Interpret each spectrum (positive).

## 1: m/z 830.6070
86.0967 53 C5H12N+
91.9516 103
184.0740 999 C5H15NO4P+
185.0775 135
385.2738 79
Call: Ion formula probably C49H85NO7P+. The spectrum may be mixed. Observed at 14.1 min. Energy setting: 27.5.

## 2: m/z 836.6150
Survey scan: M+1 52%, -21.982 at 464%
86.0966 412 C5H12N+
91.9517 86
109.1016 40 C8H13+
146.9822 999 C2H5NaO4P+
184.0740 667
222.0146 42 C4H10NNaO6P+
631.5648 199
653.5439 608
777.5386 125 C43H79NaO8P+ (C3H9N lost)
836.6155 79 precursor
Call: Ion formula probably C46H88NNaO8P+. Likely class: Glycerophospholipids. Estimated probability 0.88. Observed at 14.1 min. Energy setting: 27.5.

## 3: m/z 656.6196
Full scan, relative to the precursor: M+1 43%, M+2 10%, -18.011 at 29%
60.0448 781 C2H6NO+
91.9537 106
252.2696 118 C17H34N+
264.2694 393 C18H34N+
265.2538 200 C18H33O+
282.2801 999 C18H36NO+
300.2906 379 C18H38NO2+
602.5922 47 C40H76NO2+ (3 H2O lost)
620.5999 166 C40H78NO3+ (2 H2O lost)
638.6092 390 C40H80NO4+ (H2O lost)
Call: Tentatively the lipid Cer 40:0;O4 (C40H81NO5, [M+H]+). Estimated probability 0.53. Observed at 14.1 min. Energy setting: 27.5.

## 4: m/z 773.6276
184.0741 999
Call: Probably PC O-36:2, C44H86NO7P, as [M+H]+. The selected precursor is its M+1 isotope peak. Estimated probability 0.87. The spectrum may be mixed. Observed at 14.1 min. Energy setting: 27.5.

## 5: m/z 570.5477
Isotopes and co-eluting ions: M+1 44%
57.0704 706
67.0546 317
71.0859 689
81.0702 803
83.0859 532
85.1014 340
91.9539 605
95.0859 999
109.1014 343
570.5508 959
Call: Formula candidates: C35H72NO4+, score 0.46. Fragments with one fitting formula: 109.1014 C8H13+, 95.0859 C7H11+, 85.1014 C6H13+, 83.0859 C6H11+, 81.0702 C6H9+, 71.0859 C5H11+, 67.0546 C5H7+, 57.0704 C4H9+. Observed at 14.1 min. Energy setting: 27.5.

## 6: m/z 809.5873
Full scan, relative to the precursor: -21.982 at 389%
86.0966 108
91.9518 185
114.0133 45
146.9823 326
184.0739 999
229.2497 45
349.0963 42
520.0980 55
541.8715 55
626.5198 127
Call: Ion formula probably C46H83NO8P+. The selected precursor is its M+1 isotope peak. Estimated probability 0.83. Observed at 14.1 min. Energy setting: 27.5.

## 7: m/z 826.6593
86.0967 170 C5H12N+
91.9521 50
146.9823 408
184.0740 999 C5H15NO4P+
185.0775 112
621.5754 65
643.5600 116
Call: C48H93NO7P+; most likely C48H92NO7P as [M+H]+. No structure assigned. Likely class: Glycerophospholipids. Estimated probability 0.82. The spectrum may be mixed. Observed at 14.1 min. Energy setting: 27.5.

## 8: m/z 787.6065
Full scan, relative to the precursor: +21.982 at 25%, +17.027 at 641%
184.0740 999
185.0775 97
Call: Ion formula C44H85NO8P+; adduct and structure open. Likely class: Glycerophospholipids. The selected precursor is its M+1 isotope peak. Estimated probability 0.98. Observed at 14.2 min. Energy setting: 27.5.

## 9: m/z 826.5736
86.0967 184 C5H12N+
91.9524 52
146.9822 496 C2H5NaO4P+
147.9855 52
184.0739 999
185.0775 105
621.5743 89
643.5571 203
767.5410 51
Call: Ion formula probably C47H82NNaO7P+. Likely class: Glycerophospholipids. This ion alone may not settle the call. Estimated probability 0.88. The spectrum may be mixed. Observed at 14.2 min. Energy setting: 27.5.

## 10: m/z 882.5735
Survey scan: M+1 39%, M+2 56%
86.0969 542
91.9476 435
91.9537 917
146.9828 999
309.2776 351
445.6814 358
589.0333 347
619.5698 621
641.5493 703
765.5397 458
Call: Ion formula probably C48H87KNNaO7P+. This ion alone may not settle the call. Observed at 14.2 min. Energy setting: 27.5.

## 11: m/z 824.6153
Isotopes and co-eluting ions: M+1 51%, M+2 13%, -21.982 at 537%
86.0967 341 C5H12N+
146.9823 999 C2H5NaO4P+
184.0739 538
619.5685 214
641.5497 417
765.5430 118 C42H79NaO8P+ (C3H9N lost)
Call: Ion formula probably C45H88NNaO8P+. Likely class: Glycerophospholipids. Estimated probability 0.83. Observed at 14.2 min. Energy setting: 27.5.

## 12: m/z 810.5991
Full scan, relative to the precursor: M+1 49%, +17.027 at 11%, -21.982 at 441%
86.0967 289 C5H12N+
91.9490 51
146.9822 961
184.0739 999 C5H15NO4P+
605.5523 198 C39H73O4+
627.5346 419 C41H71O4+
751.5242 94 C43H76O8P+ (C3H9N lost)
Call: C46H85NO8P+; most likely C46H84NO8P as [M+H]+. No structure assigned. Likely class: Glycerophospholipids. This scan alone may not settle the call. Estimated probability 0.88. Observed at 14.2 min. Energy setting: 27.5.

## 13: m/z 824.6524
86.0967 330 C5H12N+
146.9822 999
184.0739 553 C5H15NO4P+
619.5675 204 C40H75O4+
641.5497 427 C42H73O4+
765.5439 95
Call: Ion formula C48H91NO7P+; adduct and structure open. This scan alone may not settle the call. Estimated probability 0.91. The spectrum may be mixed. Observed at 14.2 min. Energy setting: 27.5.

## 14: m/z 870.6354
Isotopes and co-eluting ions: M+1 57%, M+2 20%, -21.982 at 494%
71.0859 224 C5H11+
85.1018 238 C6H13+
86.0967 608 C5H12N+
91.9484 162
91.9543 200
146.9823 999 C2H5NaO4P+
184.0747 168
665.5817 133
687.5773 696 C47H75O3+
811.5656 780 C47H81NaO7P+ (C3H9N lost)
Call: Probably PC O-42:6, C50H90NO7P, as [M+Na]+. This ion alone may not settle the call. Estimated probability 0.73. Observed at 14.2 min. Energy setting: 27.5.

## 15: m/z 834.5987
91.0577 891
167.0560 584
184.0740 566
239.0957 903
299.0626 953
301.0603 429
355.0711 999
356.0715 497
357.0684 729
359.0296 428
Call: Ion formula probably C48H85NO8P+. The spectrum may be mixed. Observed at 14.2 min. Energy setting: 27.5.

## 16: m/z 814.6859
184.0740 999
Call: [M+H]+ of SM 42:2;O2, C47H93N2O6P. The selected precursor is its M+1 isotope peak. Estimated probability 0.92. The spectrum may be mixed. Observed at 14.2 min. Energy setting: 27.5.

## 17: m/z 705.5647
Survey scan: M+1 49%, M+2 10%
91.9529 119
95.0862 136 C7H11+
109.1019 95 C8H13+
183.1756 169 C12H23O+
267.1939 271 C14H28NaO3+
299.2217 220
439.3796 414
461.3619 358 C27H50NaO4+
505.3878 380 C29H54NaO5+
705.5665 999 precursor
Call: Ion formula probably C41H78NaO7+. Observed at 14.3 min. Energy setting: 27.5.

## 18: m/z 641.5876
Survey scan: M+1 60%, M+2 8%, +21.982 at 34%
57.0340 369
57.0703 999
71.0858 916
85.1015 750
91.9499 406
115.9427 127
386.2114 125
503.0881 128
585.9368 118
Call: Formula candidates: C43H77O3+, score 0.65. Top candidate: [M+H]+ of C43H76O3. Under C43H77O3+: assigned ions: 85.1015 C6H13+, 71.0858 C5H11+, 57.0703 C4H9+, 57.0340 C3H5O+. Observed at 14.3 min. Energy setting: 27.5.

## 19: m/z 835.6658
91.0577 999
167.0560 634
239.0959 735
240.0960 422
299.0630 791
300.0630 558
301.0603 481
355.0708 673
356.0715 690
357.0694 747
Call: Ion formula C47H93N2NaO6P+; adduct and structure open. This ion alone may not settle the call. The spectrum may be mixed. Observed at 14.3 min. Energy setting: 27.5.

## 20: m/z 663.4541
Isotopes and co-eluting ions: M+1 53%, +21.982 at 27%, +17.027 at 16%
91.9492 239
91.9546 218
96.0335 115
229.0239 128
439.2055 276 C26H32O4P+
495.2647 999 C30H40O4P+
536.5225 128
551.3275 393 C34H48O4P+
588.4152 130
642.9028 149
Call: Likely Tris(2,4-di-tert-butylphenyl)phosphate, CC(C)(C)c1ccc(OP(=O)(Oc2ccc(C(C)(C)C)cc2C(C)(C)C)Oc2ccc(C(C)(C)C)cc2C(C)(C)C)c(C(C)(C)C)c1 or a close isomer (C42H63O4P, [M+H]+). Estimated probability 0.80. Observed at 14.3 min. Energy setting: 27.5.
Chance of each structure for C42H63O4P [M+H]+: Tris(2,4-di-tert-butylphenyl)phosphate, CC(C)(C)c1ccc(OP(=O)(Oc2ccc(C(C)(C)C)cc2C(C)(C)C)Oc2ccc(C(C)(C)C)cc2C(C)(C)C)c(C(C)(C)C)c1: 37%; tris(3,5-ditert-butylphenyl) phosphate, CC(C)(C)c1cc(OP(=O)(Oc2cc(C(C)(C)C)cc(C(C)(C)C)c2)Oc2cc(C(C)(C)C)cc(C(C)(C)C)c2)cc(C(C)(C)C)c1: 7%; not listed: 56%

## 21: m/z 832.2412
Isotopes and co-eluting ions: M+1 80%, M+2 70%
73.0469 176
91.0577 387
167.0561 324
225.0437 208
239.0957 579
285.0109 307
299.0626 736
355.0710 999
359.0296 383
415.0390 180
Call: Likely siloxane background ion. Estimated probability 0.95. Observed at 14.3 min. Energy setting: 27.5.

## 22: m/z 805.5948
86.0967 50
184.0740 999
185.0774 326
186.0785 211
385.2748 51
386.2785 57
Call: Ion formula probably C47H83NO7P+. The spectrum may be mixed. Observed at 14.3 min. Energy setting: 27.5.

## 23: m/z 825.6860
86.0967 225 C5H12N+
146.9822 668
184.0739 999 C5H15NO4P+
185.0780 58
620.5706 156
641.5516 54
642.5549 257
766.5446 71
Call: Tentatively the lipid SM 43:3;O2 (C48H93N2O6P, [M+H]+). Estimated probability 0.62. The spectrum may be mixed. Observed at 14.3 min. Energy setting: 27.5.

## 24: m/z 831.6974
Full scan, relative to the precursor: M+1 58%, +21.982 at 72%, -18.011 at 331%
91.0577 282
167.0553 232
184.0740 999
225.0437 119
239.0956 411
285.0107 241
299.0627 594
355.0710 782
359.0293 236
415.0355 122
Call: Likely siloxane background ion. Estimated probability 0.95. Observed at 14.3 min. Energy setting: 27.5.

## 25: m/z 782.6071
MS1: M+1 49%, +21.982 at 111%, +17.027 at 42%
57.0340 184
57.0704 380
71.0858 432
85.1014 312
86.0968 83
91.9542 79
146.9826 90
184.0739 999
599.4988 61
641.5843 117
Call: Fragments with one fitting formula: 86.0968 C5H12N+, 85.1014 C6H13+, 71.0858 C5H11+, 57.0704 C4H9+, 57.0340 C3H5O+. Observed at 14.3 min. Energy setting: 27.5.

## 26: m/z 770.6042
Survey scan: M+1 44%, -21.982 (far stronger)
57.0702 571 C4H9+
71.0858 438 C5H11+
85.1015 472 C6H13+
86.0968 589 C5H12N+
91.9535 999
146.9825 545 C2H5NaO4P+
184.0744 535
495.3148 336
565.5549 379 C37H73O3+
711.5280 390 C39H77NaO7P+ (C3H9N lost)
Call: Ion formula probably C42H86NNaO7P+. Likely class: Glycerophospholipids. This scan alone may not settle the call. Estimated probability 0.78. Observed at 14.4 min. Energy setting: 27.5.

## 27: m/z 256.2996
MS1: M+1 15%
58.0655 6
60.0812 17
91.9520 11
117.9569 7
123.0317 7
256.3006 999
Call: Ion formula C17H38N+; adduct and structure open. Observed at 14.4 min. Energy setting: 27.5.

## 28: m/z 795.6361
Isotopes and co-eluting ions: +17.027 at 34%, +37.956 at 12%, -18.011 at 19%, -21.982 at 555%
86.0967 335 C5H12N+
91.9495 397
103.0376 132
146.9824 311 C2H5NaO4P+
184.0735 673
187.9187 122
612.5696 999
628.5888 115
736.5624 286 C41H80NNaO6P+ (C3H9N lost)
746.5065 145
Call: Probably SM 39:1;O2, C44H89N2O6P, as [M+Na]+. Estimated probability 0.79. Observed at 14.4 min. Energy setting: 27.5.

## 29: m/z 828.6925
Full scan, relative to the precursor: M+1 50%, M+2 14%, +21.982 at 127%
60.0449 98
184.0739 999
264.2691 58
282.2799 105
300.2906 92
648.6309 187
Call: Mass differences fit C6H12O6 to 648.6309. Fragments with one fitting formula: 60.0449 C2H6NO+. Observed at 14.4 min. Energy setting: 27.5.

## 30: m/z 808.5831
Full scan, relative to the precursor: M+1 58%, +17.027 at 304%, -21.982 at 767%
86.0966 180 C5H12N+
91.9517 362
146.9822 460
153.0866 69
184.0456 65
184.0738 999 C5H15NO4P+
488.0497 78
489.1678 85
625.5164 272
Call: Ion formula C46H83NO8P+; adduct and structure open. This scan alone may not settle the call. Estimated probability 0.92. Observed at 14.4 min. Energy setting: 27.5.

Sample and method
Species: Mus musculus
MS platform: Thermo Q Exactive Orbitrap
Treatment: vehicle
Material: blood plasma
Medium: linoleic acid-enriched diet
Sample metadata: diet: LA; chromatography: Reversed phase; Thermo Acclaim C30 (150 x 2.1mm,3um)
Data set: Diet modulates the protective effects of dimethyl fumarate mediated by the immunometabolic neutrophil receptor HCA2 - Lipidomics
